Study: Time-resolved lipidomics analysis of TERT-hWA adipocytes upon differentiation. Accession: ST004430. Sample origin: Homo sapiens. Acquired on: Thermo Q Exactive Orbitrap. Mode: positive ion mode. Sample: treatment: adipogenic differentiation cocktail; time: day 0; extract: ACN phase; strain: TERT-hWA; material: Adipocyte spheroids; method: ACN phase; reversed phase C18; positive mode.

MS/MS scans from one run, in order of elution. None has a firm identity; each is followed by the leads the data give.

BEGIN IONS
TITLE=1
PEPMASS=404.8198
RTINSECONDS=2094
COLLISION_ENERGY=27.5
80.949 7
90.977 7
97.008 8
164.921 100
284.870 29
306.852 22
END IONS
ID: Reads as inorganic or metal-containing ion.

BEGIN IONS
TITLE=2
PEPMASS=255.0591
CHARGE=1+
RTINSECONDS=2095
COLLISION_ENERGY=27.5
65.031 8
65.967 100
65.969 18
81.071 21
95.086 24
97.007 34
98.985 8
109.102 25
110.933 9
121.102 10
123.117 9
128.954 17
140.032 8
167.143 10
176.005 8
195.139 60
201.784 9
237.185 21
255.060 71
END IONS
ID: No confident match or formula.

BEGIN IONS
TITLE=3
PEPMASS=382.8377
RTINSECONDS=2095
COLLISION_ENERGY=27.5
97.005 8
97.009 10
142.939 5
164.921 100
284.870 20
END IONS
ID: Reads as inorganic or metal-containing ion.

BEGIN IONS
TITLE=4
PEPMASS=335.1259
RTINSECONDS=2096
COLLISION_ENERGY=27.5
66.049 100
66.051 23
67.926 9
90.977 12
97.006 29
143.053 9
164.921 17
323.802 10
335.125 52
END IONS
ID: Ion formula C19H20NaO4+; adduct and structure open. This ion alone may not settle the call. Much of the strong signal is not assigned to this ion.

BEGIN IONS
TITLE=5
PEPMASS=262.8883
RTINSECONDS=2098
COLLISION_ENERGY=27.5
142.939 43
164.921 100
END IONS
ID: Reads as inorganic or metal-containing ion.

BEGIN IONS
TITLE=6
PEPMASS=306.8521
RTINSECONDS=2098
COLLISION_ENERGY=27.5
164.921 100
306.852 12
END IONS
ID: Reads as inorganic or metal-containing ion.

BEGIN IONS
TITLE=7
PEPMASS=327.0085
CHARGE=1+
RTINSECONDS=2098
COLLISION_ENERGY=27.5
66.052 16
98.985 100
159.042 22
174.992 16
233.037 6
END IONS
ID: Best ion formula, uncertain: C9H19Cl3O4P+.

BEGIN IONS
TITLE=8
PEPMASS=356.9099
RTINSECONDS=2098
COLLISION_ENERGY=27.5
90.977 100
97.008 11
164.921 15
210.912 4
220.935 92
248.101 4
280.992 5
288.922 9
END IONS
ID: Reads as inorganic or metal-containing ion. A better scan would help confirm this.

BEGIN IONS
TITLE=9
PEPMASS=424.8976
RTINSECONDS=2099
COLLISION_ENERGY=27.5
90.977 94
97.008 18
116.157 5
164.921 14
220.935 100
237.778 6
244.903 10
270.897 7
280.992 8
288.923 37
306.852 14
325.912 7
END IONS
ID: Reads as inorganic or metal-containing ion. A better scan would help confirm this.

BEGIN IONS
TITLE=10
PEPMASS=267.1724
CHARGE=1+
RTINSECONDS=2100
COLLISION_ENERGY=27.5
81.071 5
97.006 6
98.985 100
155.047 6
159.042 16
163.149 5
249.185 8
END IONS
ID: [M+H]+ of C12H27O4P; probably Tributyl phosphate, CCCCOP(=O)(OCCCC)OCCCC or a near isomer. Class: Organic phosphoric acids and derivatives. The spectrum may be mixed.
Peaks: m/z 81.071 C6H9+; m/z 97.006 CH6O3P+; m/z 98.985 H4O4P+; m/z 155.047 C4H12O4P+; m/z 163.149 C12H19+
Ranked candidates for C12H27O4P [M+H]+: Tributyl phosphate, CCCCOP(=O)(OCCCC)OCCCC 0.39; Triisobutyl phosphate, CC(C)COP(=O)(OCC(C)C)OCC(C)C 0.04; other 0.57
